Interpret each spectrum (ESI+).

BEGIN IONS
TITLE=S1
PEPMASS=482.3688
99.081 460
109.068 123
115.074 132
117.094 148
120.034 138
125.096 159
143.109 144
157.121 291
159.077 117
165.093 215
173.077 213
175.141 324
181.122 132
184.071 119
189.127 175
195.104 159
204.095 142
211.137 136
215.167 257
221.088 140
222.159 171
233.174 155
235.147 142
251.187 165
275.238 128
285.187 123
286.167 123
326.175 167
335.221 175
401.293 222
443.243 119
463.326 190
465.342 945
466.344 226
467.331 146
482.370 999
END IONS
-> Best ion formula, uncertain: C24H52NO8+. Another ion of the same compound would help confirm this. RT 322 s.

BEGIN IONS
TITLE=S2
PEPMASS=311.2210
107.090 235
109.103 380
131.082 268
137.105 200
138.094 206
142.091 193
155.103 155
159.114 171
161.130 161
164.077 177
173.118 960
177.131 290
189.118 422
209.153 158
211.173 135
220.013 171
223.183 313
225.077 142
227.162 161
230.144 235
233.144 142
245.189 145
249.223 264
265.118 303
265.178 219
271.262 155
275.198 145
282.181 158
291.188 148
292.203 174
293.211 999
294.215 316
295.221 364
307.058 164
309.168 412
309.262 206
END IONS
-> Best ion formula, uncertain: C18H31O4+. A better scan would help confirm this. Some main peaks are unassigned, so the spectrum may be mixed. RT 324 s.

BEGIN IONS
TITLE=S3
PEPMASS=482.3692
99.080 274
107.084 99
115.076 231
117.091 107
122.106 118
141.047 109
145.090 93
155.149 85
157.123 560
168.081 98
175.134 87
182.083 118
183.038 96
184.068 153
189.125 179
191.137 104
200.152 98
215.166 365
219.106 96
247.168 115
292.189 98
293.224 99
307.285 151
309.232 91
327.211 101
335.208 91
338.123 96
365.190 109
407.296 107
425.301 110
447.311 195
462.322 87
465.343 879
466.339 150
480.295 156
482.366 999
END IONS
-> Best ion formula, uncertain: C24H52NO8+. Another ion of the same compound would help confirm this. RT 325 s.

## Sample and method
Species: Homo sapiens
Instrument: maXis
Preparation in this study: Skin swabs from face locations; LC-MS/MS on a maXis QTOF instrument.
Run details: material: facial skin swab; treatment: Colgate facial cleanser; time: day 1, 0 hours after first use
Data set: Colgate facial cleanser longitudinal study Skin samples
